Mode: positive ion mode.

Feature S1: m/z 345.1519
345.152|1.00 [precursor]
322.868|0.04
322.688|0.02
309.043|0.02
300.016|0.02
294.872|0.02
217.110|0.04
191.214|0.02
173.083|0.09
155.070|0.15
140.070|0.08
111.045|0.03 [C6H7O2+]
-> Ion formula probably C14H26NaO8+. This ion alone may not settle the call. Elutes at 1.4 min.

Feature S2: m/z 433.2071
433.207|0.32 [precursor]
390.184|0.02
389.180|0.08 [C18H29O9+ loss of C2H4O]
345.154|0.02
261.133|0.02
218.110|0.02
217.107|0.16
199.096|0.02
174.084|0.02
173.081|0.22
156.074|0.10
155.070|1.00
137.060|0.01
129.055|0.04
127.075|0.04 [C7H11O2+]
113.060|0.02
112.048|0.01
111.044|0.16 [C6H7O2+]
101.060|0.02
89.024|0.01
83.086|0.02
83.050|0.07 [C5H7O+]
-> Tentatively 1,4,7,14,17,20-hexaoxacyclohexacosane-8,13,21,26-tetrone, O=C1CCCCC(=O)OCCOCCOC(=O)CCCCC(=O)OCCOCCO1 (C20H32O10, [M+H]+). Class: Carboxylic acids and derivatives. Elutes at 1.4 min.
Chance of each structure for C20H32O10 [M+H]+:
- 1,4,7,14,17,20-hexaoxacyclohexacosane-8,13,21,26-tetrone, O=C1CCCCC(=O)OCCOCCOC(=O)CCCCC(=O)OCCOCCO1 67%
- other 33%

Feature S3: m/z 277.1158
277.116|1.00 [precursor]
272.925|0.13
261.135|0.04
254.914|0.17
253.884|0.13
250.009|0.03
236.941|0.03
234.105|0.03
217.110|0.06
213.925|0.05
184.996|0.04
173.083|0.20
155.072|0.08
149.024|0.31 [C8H5O3+]
129.055|0.03 [C6H9O3+]
105.855|0.03
100.077|0.03 [C5H10NO+]
89.061|0.04 [C4H9O2+]
84.046|0.04 [C4H6NO+]
78.925|0.03
-> Tentatively Cc1ccc(NC(=O)OCCOCCO)cc1N or a related isomer (C12H18N2O4, [M+Na]+). Class: Benzene and substituted derivatives. This ion alone may not settle the call. Elutes at 1.5 min.

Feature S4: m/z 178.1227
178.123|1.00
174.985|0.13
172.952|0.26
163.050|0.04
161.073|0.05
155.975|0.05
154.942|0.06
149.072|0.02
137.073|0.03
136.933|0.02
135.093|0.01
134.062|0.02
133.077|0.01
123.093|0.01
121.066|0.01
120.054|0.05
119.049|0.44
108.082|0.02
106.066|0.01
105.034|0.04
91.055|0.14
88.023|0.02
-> Composition C11H16NO+; not identified further. Elutes at 1.5 min.

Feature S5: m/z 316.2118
316.212|1.00 [precursor]
260.148|0.02
217.126|0.12
216.123|0.82 [C10H18NO4+]
184.170|0.02
177.095|0.02
176.092|0.18 [C7H14NO4+]
160.069|0.02
159.065|0.20 [C7H11O4+]
144.065|0.02
128.107|0.02
123.117|0.11 [C9H15+]
115.039|0.05 [C5H7O3+]
103.095|0.02
102.092|0.31 [C5H12NO+]
99.045|0.03 [C5H7O2+]
85.065|0.05 [C5H9O+]
84.081|0.05 [C5H10N+]
81.070|0.03 [C6H9+]
-> Tentatively COC(=O)CCC(=O)OCCN1C(C)(C)CC(O)CC1(C)C (C16H29NO5, [M+H]+). Elutes at 1.4 min.
Chance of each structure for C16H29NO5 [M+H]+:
- COC(=O)CCC(=O)OCCN1C(C)(C)CC(O)CC1(C)C 65%
- C=C(CC(=O)OC)OOCCN1C(C)(C)CC(O)CC1(C)C 6%
- COC(=O)CCC(=O)OCCN1C(C)(C)CCC(O)C1(C)C 3%
- other 26%

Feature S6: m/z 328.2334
306.895|0.11
284.182|0.26
283.175|1.00 [C12H27O7+ loss of C2H7N]
283.118|0.08
264.876|0.08
263.908|0.07
239.205|0.07
177.115|0.28
161.872|0.06
133.086|0.77
103.040|0.10 [C4H7O3+]
89.060|0.84 [C4H9O2+]
87.046|0.09 [C4H7O2+]
-> Ion formula probably C14H34NO7+. Class: Organooxygen compounds. Elutes at 1.4 min.

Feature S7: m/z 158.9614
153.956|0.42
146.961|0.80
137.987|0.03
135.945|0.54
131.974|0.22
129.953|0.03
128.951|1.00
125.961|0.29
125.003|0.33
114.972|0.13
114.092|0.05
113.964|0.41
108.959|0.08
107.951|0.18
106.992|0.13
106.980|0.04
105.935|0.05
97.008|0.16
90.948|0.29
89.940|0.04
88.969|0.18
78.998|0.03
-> Likely inorganic or metal-containing ion. Elutes at 1.3 min.

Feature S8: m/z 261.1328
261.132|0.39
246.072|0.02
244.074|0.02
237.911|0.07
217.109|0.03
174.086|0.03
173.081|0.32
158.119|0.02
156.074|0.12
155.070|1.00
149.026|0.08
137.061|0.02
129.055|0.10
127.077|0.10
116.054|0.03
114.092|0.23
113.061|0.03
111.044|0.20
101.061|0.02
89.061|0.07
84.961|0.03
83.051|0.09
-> Reads as magnesium adduct ion (MgC12H19N3O2+). Elutes at 1.4 min.

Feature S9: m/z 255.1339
213.926|0.02
194.100|0.04
193.097|0.35 [C10H13N2O2+ loss of C2H6O2]
167.082|0.04
150.075|0.10
149.071|1.00 [C8H9N2O+]
140.070|0.02
124.077|0.02
121.076|0.04 [C7H9N2+]
107.071|0.14 [C4H11O3+]
106.066|0.01
89.060|0.17 [C4H9O2+]
-> Tentatively Cc1ccc(NC(=O)OCCOCCO)cc1N or a related isomer (C12H18N2O4, [M+H]+). Class: Benzene and substituted derivatives. Elutes at 1.4 min.
Chance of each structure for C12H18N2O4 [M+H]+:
- Cc1ccc(NC(=O)OCCOCCO)cc1N 39%
- Cc1ccc(N)cc1NC(=O)OCCOCCO 21%
- Cc1c(N)cccc1NC(=O)OCCOCCO 15%
- other 25%

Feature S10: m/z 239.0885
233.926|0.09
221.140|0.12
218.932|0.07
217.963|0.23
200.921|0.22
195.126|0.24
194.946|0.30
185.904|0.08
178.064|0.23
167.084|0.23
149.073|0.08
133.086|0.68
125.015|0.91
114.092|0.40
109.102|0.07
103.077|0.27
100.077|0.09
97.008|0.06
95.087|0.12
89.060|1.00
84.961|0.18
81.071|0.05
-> Low-mass fragments fit 109.102 C8H13+, 95.087 C7H11+, 89.060 C4H9O2+, 81.071 C6H9+. Elutes at 1.5 min.

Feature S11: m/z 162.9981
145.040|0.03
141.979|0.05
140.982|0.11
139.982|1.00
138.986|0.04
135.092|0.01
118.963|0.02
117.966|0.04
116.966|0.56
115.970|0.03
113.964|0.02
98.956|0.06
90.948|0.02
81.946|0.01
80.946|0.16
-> Likely inorganic or metal-containing ion. Elutes at 1.5 min.

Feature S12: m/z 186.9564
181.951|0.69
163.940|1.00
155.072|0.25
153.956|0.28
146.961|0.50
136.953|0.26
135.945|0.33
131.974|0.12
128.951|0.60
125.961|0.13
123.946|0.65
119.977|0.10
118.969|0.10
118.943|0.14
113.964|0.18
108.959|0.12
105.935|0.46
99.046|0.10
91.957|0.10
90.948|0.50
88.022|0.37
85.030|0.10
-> Likely inorganic or metal-containing ion. Elutes at 1.4 min.

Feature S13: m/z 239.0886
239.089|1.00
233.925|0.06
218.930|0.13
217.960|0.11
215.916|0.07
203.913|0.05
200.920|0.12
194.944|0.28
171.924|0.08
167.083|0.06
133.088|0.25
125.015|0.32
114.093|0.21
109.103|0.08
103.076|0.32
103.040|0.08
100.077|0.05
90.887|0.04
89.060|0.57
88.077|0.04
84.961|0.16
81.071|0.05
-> Composition C10H16NaO5+; not identified further. This ion alone may not settle the call. Elutes at 1.3 min.

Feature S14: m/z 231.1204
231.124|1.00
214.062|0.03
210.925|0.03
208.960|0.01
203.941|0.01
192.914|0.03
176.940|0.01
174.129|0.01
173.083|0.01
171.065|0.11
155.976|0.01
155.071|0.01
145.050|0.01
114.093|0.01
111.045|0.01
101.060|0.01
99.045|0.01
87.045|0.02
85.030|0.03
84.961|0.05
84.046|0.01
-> Composition C9H20NaO5+; not identified further. This ion alone may not settle the call. Elutes at 1.4 min.

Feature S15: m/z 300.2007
284.182|0.05
283.176|0.43 [C12H27O7+ loss of NH3]
278.899|0.03
255.137|0.04
193.101|0.15
177.114|0.17
151.089|0.13
151.078|0.02
150.075|0.04
149.071|0.49
134.090|0.04
133.086|0.57
123.093|0.04
107.072|0.14 [C4H11O3+ (piece *OCCOCCO)]
102.093|0.03
89.060|1.00 [C4H9O2+ (piece *CCOCCO)]
-> [M+NH4]+ of C12H26O7, probably Hexaethylene glycol, OCCOCCOCCOCCOCCOCCO. Elutes at 1.3 min.
Chance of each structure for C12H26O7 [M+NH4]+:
- Hexaethylene glycol, OCCOCCOCCOCCOCCOCCO 79%
- other 21%

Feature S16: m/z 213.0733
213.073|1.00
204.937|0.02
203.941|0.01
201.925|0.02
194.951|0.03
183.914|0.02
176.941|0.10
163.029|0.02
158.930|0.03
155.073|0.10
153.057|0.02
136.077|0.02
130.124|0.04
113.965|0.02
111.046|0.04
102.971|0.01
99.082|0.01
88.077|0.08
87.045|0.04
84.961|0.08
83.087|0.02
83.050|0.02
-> Ion formula probably C8H14NaO5+. A better scan would help confirm this. Elutes at 1.3 min.

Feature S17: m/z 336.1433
336.143|1.00 [precursor]
243.933|0.02
230.143|0.03 [C12H16N5+]
214.062|0.13
184.172|0.09
88.077|0.02 [C4H10NO+]
-> Likely formula C16H19N5O2 ([M+Na]+, ion C16H19N5NaO2+). A better scan would help confirm this. Elutes at 1.5 min.

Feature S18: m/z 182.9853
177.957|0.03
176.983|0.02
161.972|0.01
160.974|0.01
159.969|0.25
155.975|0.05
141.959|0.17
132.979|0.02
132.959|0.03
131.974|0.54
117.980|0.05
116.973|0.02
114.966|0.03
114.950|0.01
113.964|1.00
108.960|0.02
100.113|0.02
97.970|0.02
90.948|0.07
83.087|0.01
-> Likely inorganic or metal-containing ion. Elutes at 1.3 min.

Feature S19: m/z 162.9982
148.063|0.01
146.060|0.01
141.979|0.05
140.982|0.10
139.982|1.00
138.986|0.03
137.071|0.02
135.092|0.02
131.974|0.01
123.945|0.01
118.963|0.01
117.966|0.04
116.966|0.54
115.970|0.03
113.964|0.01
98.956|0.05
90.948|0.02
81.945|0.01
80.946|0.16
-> Likely inorganic or metal-containing ion. Elutes at 1.4 min.

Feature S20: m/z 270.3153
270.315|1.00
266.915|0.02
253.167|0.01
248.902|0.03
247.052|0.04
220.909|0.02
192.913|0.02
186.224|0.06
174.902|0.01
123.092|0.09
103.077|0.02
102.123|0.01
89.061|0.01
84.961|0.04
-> Ion formula probably C18H40N+. A better scan would help confirm this. Elutes at 1.3 min.

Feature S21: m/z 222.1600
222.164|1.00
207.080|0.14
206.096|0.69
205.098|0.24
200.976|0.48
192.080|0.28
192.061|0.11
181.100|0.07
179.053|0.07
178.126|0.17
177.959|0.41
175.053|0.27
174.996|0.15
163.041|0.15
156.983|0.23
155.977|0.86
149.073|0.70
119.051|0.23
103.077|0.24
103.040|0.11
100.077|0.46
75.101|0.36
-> No annotation. Elutes at 1.4 min.

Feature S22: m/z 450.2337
435.220|0.03
434.210|0.26
434.157|0.01
433.207|0.92 [C20H33O10+ loss of NH3]
433.151|0.04
433.122|0.03
390.191|0.03
389.180|0.12 [C18H29O9+ loss of C2H7NO]
345.159|0.04
261.137|0.01
217.107|0.17
199.098|0.01
174.086|0.02
173.081|0.22
156.074|0.09
155.070|1.00
129.056|0.03
127.077|0.04
113.061|0.01
111.044|0.13 [C6H7O2+]
83.087|0.01
83.050|0.03
-> [M+NH4]+ of C20H32O10, probably 1,4,7,14,17,20-hexaoxacyclohexacosane-8,13,21,26-tetrone, O=C1CCCCC(=O)OCCOCCOC(=O)CCCCC(=O)OCCOCCO1. Class: Carboxylic acids and derivatives. Elutes at 1.3 min.
Chance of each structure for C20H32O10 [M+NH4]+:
- 1,4,7,14,17,20-hexaoxacyclohexacosane-8,13,21,26-tetrone, O=C1CCCCC(=O)OCCOCCOC(=O)CCCCC(=O)OCCOCCO1 74%
- other 26%

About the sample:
Source: Homo sapiens
Instrument: Q Exactive
Preparation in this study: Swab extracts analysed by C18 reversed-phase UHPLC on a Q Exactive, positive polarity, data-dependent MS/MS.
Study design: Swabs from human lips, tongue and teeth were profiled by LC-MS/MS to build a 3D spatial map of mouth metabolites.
Material: mouth swab
Method: C18 RP-UHPLC, Q Exactive, positive mode
Data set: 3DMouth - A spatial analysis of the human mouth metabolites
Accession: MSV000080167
